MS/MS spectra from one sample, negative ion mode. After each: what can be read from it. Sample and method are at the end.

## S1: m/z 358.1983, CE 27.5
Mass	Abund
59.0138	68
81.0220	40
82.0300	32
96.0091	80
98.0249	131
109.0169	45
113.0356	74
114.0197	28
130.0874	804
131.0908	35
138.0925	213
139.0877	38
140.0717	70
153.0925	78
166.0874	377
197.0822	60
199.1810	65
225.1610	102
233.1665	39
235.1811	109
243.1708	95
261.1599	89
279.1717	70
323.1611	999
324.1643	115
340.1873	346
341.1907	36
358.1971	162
Tentatively Asp-Ile-Leu, CCC(C)C(NC(=O)C(N)CC(=O)O)C(=O)NC(CC(C)C)C(=O)O or a related isomer (C16H29N3O6, [M-H]-). Likely class: Polypeptides. Estimated probability 0.51.
Ranked candidates for C16H29N3O6 [M-H]-: Asp-Ile-Leu, CCC(C)C(NC(=O)C(N)CC(=O)O)C(=O)NC(CC(C)C)C(=O)O, p=0.08; Asp-Ile-Ile, CCC(C)C(NC(=O)C(NC(=O)C(N)CC(=O)O)C(C)CC)C(=O)O, p=0.06; Asp-Leu-Ile, CCC(C)C(NC(=O)C(CC(C)C)NC(=O)C(N)CC(=O)O)C(=O)O, p=0.06; other, p=0.80
Peak formulas, by exact mass: 59.0138 C2H3O2-; 96.0091 C4H2NO2-; 98.0249 C4H4NO2-; 113.0356 C4H5N2O2-; 130.0874 C6H12NO2-; 138.0925 C8H12NO-; 140.0717 C7H10NO2-; 153.0925 C9H13O2-; 166.0874 C9H12NO2-; 197.0822 C10H13O4-; 225.1610 C12H21N2O2-; 279.1717 C15H23N2O3- (loss of CH5NO3); 323.1611 C16H23N2O5- (loss of H2O + NH3); 358.1971 C16H28N3O6- precursor

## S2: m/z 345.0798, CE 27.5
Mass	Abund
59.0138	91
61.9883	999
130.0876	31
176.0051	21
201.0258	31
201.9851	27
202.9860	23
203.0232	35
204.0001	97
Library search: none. Tentative formulas, best first: C12H18N4O4PS-, score 0.15. Small ions: 59.0138 C2H3O2-.

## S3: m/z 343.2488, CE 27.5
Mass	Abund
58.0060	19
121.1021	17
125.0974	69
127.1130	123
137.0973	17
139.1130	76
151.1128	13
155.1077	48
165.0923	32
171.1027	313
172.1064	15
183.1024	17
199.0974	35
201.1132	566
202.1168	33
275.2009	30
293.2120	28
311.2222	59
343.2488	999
C19H35O5-; most likely C19H36O5 as [M-H]-. No structure assigned. Likely class: Fatty Acyls. Estimated probability 1.00.
Ranked candidates for C19H36O5 [M-H]-: CCCCCC=CC(OC)C(O)C(O)CCCCCCCC(=O)O (in silico), p=0.06; other, p=0.94
Peak formulas, by exact mass: 125.0974 C8H13O-; 127.1130 C8H15O-; 139.1130 C9H15O-; 155.1077 C9H15O2-; 165.0923 C10H13O2-; 171.1027 C9H15O3-; 199.0974 C10H15O4-; 201.1132 C10H17O4-; 343.2488 C19H35O5- precursor

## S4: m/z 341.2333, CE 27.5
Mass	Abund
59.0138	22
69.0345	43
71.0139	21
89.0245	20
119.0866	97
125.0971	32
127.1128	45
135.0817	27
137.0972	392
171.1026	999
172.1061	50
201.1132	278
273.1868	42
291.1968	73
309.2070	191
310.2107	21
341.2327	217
Tentatively the lipid FA 18:2;O3 methyl ester (C19H34O5, [M-H]-). Estimated probability 0.76.
Peak formulas, by exact mass: 69.0345 C4H5O-; 119.0866 C9H11-; 127.1128 C8H15O-; 137.0972 C9H13O-; 171.1026 C9H15O3-; 201.1132 C10H17O4-; 273.1868 C18H25O2- (loss of CH8O3); 291.1968 C18H27O3- (loss of CH6O2); 309.2070 C18H29O4- (loss of CH4O); 341.2327 C19H33O5- precursor

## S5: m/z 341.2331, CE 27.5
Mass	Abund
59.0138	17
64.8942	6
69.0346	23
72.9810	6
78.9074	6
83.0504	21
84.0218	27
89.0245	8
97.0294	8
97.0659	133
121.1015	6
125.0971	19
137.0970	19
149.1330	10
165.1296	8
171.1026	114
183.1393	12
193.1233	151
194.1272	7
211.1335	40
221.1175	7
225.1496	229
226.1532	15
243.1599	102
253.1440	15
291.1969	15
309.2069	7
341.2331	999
Tentatively the lipid FA 18:2;O3 methyl ester (C19H34O5, [M-H]-). Estimated probability 0.57.
Peak formulas, by exact mass: 59.0138 C2H3O2-; 69.0346 C4H5O-; 83.0504 C5H7O-; 97.0659 C6H9O-; 125.0971 C8H13O-; 137.0970 C9H13O-; 171.1026 C9H15O3-; 183.1393 C11H19O2-; 193.1233 C12H17O2-; 225.1496 C13H21O3-; 291.1969 C18H27O3- (loss of CH6O2); 341.2331 C19H33O5- precursor

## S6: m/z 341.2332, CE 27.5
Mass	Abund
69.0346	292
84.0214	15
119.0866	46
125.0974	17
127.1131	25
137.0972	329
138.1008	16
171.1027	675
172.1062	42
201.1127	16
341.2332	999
Tentatively the lipid FA 18:2;O3 methyl ester (C19H34O5, [M-H]-). Estimated probability 0.74.
Peak formulas, by exact mass: 69.0346 C4H5O-; 119.0866 C9H11-; 137.0972 C9H13O-; 171.1027 C9H15O3-; 341.2332 C19H33O5- precursor

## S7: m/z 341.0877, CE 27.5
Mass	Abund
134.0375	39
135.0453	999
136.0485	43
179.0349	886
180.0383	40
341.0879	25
Likely Caffeic acid 3-glucoside, O=C(O)C=Cc1ccc(O)c(OC2OC(CO)C(O)C(O)C2O)c1 or a close isomer (C15H18O9, [M-H]-). Likely class: Organooxygen compounds. Estimated probability 0.87.
Ranked candidates for C15H18O9 [M-H]-: Glucocaffeic acid, O=C(O)C=Cc1ccc(OC2OC(CO)C(O)C(O)C2O)c(O)c1, p=0.10; Caffeic acid hexoside, O=C(C=Cc1ccc(O)c(O)c1)OC1OC(CO)C(O)C(O)C1O, p=0.10; Caffeic acid 3-glucoside, O=C(O)C=Cc1ccc(O)c(OC2OC(CO)C(O)C(O)C2O)c1, p=0.06; other, p=0.74
Peak formulas, by exact mass: 135.0453 C8H7O2-; 179.0349 C9H7O4-; 341.0879 C15H17O9- precursor

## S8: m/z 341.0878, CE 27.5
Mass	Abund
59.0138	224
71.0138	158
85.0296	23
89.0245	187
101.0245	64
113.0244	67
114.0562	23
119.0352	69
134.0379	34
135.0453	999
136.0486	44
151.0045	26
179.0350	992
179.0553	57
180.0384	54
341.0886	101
Likely Caffeic acid 3-glucoside, O=C(O)C=Cc1ccc(O)c(OC2OC(CO)C(O)C(O)C2O)c1 or a close isomer (C15H18O9, [M-H]-). Likely class: Organooxygen compounds. Estimated probability 0.85.
Ranked candidates for C15H18O9 [M-H]-: Glucocaffeic acid, O=C(O)C=Cc1ccc(OC2OC(CO)C(O)C(O)C2O)c(O)c1, p=0.10; Caffeic acid hexoside, O=C(C=Cc1ccc(O)c(O)c1)OC1OC(CO)C(O)C(O)C1O, p=0.10; Caffeic acid 3-glucoside, O=C(O)C=Cc1ccc(O)c(OC2OC(CO)C(O)C(O)C2O)c1, p=0.06; other, p=0.74
Peak formulas, by exact mass: 59.0138 C2H3O2-; 71.0138 C3H3O2-; 89.0245 C3H5O3-; 101.0245 C4H5O3-; 113.0244 C5H5O3-; 119.0352 C4H7O4-; 135.0453 C8H7O2-; 179.0350 C9H7O4-; 341.0886 C15H17O9- precursor

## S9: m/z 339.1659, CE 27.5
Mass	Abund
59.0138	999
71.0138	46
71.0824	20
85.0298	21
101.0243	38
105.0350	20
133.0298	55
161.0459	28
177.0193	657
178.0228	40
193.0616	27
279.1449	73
C14H27O9-; most likely C12H24O7 as [M+CH3COO]-. No structure assigned. Estimated probability 0.90.
Peak formulas, by exact mass: 59.0138 C2H3O2-; 71.0138 C3H3O2-; 133.0298 C8H5O2-; 177.0193 C9H5O4-; 279.1449 C12H23O7- (loss of C2H4O2)

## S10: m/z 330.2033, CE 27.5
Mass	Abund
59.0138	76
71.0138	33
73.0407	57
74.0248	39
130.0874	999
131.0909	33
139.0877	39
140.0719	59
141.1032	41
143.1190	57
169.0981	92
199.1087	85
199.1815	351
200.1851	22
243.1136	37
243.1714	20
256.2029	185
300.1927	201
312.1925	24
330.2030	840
Tentatively Ser-Leu-Ile, CCC(C)C(NC(=O)C(CC(C)C)NC(=O)C(N)CO)C(=O)O or a related isomer (C15H29N3O5, [M-H]-). Likely class: Carboxylic acids and derivatives. Estimated probability 0.51.
Ranked candidates for C15H29N3O5 [M-H]-: Ser-Leu-Leu, CC(C)CC(NC(=O)C(CC(C)C)NC(=O)C(N)CO)C(=O)O, p=0.06; Ser-Ile-Leu, CCC(C)C(NC(=O)C(N)CO)C(=O)NC(CC(C)C)C(=O)O, p=0.05; Ser-Ile-Ile, CCC(C)C(NC(=O)C(NC(=O)C(N)CO)C(C)CC)C(=O)O, p=0.04; Ser-Leu-Ile, CCC(C)C(NC(=O)C(CC(C)C)NC(=O)C(N)CO)C(=O)O, p=0.04; other, p=0.81
Peak formulas, by exact mass: 59.0138 C2H3O2-; 73.0407 C2H5N2O-; 130.0874 C6H12NO2-; 140.0719 C7H10NO2-; 141.1032 C7H13N2O-; 143.1190 C7H15N2O-; 169.0981 C8H13N2O2-; 199.1087 C9H15N2O3-; 199.1815 C11H23N2O-; 256.2029 C13H26N3O2- (loss of C2H2O3); 330.2030 C15H28N3O5- precursor

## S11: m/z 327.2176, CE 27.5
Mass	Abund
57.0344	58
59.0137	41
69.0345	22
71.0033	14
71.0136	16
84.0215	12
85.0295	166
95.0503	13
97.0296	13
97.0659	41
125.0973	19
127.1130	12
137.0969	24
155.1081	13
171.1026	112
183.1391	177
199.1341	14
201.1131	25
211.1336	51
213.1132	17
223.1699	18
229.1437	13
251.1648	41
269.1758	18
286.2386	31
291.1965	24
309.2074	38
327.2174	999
C18H31O5-; most likely C18H32O5 as [M-H]-. No structure assigned. Estimated probability 0.94.
Peak formulas, by exact mass: 57.0344 C3H5O-; 59.0137 C2H3O2-; 69.0345 C4H5O-; 71.0136 C3H3O2-; 85.0295 C4H5O2-; 95.0503 C6H7O-; 97.0296 C5H5O2-; 97.0659 C6H9O-; 125.0973 C8H13O-; 127.1130 C8H15O-; 137.0969 C9H13O-; 155.1081 C9H15O2-; 171.1026 C9H15O3-; 183.1391 C11H19O2-; 199.1341 C11H19O3-; 201.1131 C10H17O4-; 211.1336 C12H19O3-; 213.1132 C11H17O4-; 269.1758 C15H25O4- (loss of C3H6O); 291.1965 C18H27O3- (loss of 2 H2O); 309.2074 C18H29O4- (loss of H2O); 327.2174 C18H31O5- precursor

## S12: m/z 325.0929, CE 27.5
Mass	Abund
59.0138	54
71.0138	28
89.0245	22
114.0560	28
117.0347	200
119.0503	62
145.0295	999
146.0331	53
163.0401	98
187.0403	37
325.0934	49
Tentatively O=C(C=Cc1ccc(O)cc1)OC1C(O)OC(CO)C(O)C1O or a related isomer (C15H18O8, [M-H]-). Likely class: Cinnamic acids and derivatives. Estimated probability 0.52.
Ranked candidates for C15H18O8 [M-H]-: O=C(C=Cc1ccc(O)cc1)OC1C(O)OC(CO)C(O)C1O, p=0.22; O=C(C=Cc1ccc(O)cc1)OC1C(CO)OC(O)C(O)C1O, p=0.03; other, p=0.75
Peak formulas, by exact mass: 59.0138 C2H3O2-; 117.0347 C8H5O-; 119.0503 C8H7O-; 145.0295 C9H5O2-; 163.0401 C9H7O3-; 325.0934 C15H17O8- precursor

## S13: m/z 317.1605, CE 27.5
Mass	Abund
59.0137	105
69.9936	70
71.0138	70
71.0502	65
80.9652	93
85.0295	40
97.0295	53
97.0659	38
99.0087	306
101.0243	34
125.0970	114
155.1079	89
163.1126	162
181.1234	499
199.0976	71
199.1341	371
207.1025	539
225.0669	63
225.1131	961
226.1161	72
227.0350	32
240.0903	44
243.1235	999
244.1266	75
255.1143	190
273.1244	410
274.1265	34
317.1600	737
The ion is C15H25O7-. Estimated probability 1.00.
Peak formulas, by exact mass: 59.0137 C2H3O2-; 71.0138 C3H3O2-; 71.0502 C4H7O-; 85.0295 C4H5O2-; 97.0295 C5H5O2-; 99.0087 C4H3O3-; 125.0970 C8H13O-; 155.1079 C9H15O2-; 163.1126 C11H15O-; 181.1234 C11H17O2-; 199.0976 C10H15O4-; 199.1341 C11H19O3-; 207.1025 C12H15O3-; 225.1131 C12H17O4- (loss of C3H8O3); 317.1600 C15H25O7- precursor

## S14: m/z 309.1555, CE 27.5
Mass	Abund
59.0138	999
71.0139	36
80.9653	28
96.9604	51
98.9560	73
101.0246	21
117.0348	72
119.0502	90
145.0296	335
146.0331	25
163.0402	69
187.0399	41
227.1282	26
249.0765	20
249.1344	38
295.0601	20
C13H25O8-; most likely C11H22O6 as [M+CH3COO]-. No structure assigned. Estimated probability 0.79.
Peak formulas, by exact mass: 59.0138 C2H3O2-; 117.0348 C8H5O-; 119.0502 C8H7O-; 145.0296 C9H5O2-; 163.0402 C9H7O3-

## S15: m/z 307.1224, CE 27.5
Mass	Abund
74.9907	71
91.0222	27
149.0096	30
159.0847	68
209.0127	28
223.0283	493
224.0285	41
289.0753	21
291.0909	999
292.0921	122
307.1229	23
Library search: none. Tentative formulas, best first: C13H23O6S-, score 0.88; C16H20ClN2O2-, score 0.10. Top candidate: [M-H]- of C13H24O6S. Under C13H23O6S-: fragment formulas: 291.0909 C12H19O6S-, 223.0283 C7H11O6S-, 159.0847 C8H15OS-, 74.9907 C2H3OS-.

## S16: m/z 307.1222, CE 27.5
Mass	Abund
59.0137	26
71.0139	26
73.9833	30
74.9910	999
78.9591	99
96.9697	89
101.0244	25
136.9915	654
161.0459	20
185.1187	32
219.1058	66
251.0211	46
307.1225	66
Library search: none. Tentative formulas, best first: C13H23O6S-, score 0.43.

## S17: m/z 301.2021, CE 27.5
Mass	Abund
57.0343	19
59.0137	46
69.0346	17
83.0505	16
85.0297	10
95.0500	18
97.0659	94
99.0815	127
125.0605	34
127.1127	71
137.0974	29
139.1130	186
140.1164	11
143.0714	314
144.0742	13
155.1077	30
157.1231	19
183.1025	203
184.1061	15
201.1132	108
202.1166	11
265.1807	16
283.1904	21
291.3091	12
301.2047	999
Tentatively the lipid FA 16:1;O3 (C16H30O5, [M-H]-). Estimated probability 0.57.
Peak formulas, by exact mass: 57.0343 C3H5O-; 59.0137 C2H3O2-; 69.0346 C4H5O-; 83.0505 C5H7O-; 95.0500 C6H7O-; 97.0659 C6H9O-; 99.0815 C6H11O-; 125.0605 C7H9O2-; 127.1127 C8H15O-; 137.0974 C9H13O-; 139.1130 C9H15O-; 143.0714 C7H11O3-; 155.1077 C9H15O2-; 157.1231 C9H17O2-; 183.1025 C10H15O3-; 201.1132 C10H17O4-; 301.2047 C16H29O5- precursor

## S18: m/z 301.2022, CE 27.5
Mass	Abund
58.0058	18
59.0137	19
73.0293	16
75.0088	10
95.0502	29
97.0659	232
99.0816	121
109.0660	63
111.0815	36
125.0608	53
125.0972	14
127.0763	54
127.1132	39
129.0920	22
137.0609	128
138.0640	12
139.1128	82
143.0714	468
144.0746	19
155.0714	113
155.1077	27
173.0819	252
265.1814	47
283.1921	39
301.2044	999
Probably FA 16:1;O3, C16H30O5, as [M-H]-. Estimated probability 0.77.
Peak formulas, by exact mass: 59.0137 C2H3O2-; 95.0502 C6H7O-; 97.0659 C6H9O-; 99.0816 C6H11O-; 109.0660 C7H9O-; 111.0815 C7H11O-; 125.0608 C7H9O2-; 127.0763 C7H11O2-; 127.1132 C8H15O-; 129.0920 C7H13O2-; 137.0609 C8H9O2-; 139.1128 C9H15O-; 143.0714 C7H11O3-; 155.0714 C8H11O3-; 155.1077 C9H15O2-; 173.0819 C8H13O4-; 265.1814 C16H25O3- (loss of 2 H2O); 283.1921 C16H27O4- (loss of H2O); 301.2044 C16H29O5- precursor

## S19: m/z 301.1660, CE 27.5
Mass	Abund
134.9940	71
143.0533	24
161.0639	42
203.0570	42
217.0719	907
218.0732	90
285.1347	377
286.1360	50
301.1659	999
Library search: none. Tentative formulas, best first: C15H25O6-, score 0.87. Top candidate: [M-H]- of C15H26O6. Under C15H25O6-: peaks explained: 285.1347 C14H21O6-, 217.0719 C9H13O6-, 203.0570 C8H11O6-, 134.9940 C3H3O6-.

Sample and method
Source given for the study: Lycium chinense
Mass spectrometer: Q Exactive
Data set: Reference metabolome of Lycium chinense, several tissues, redundant spectra removed
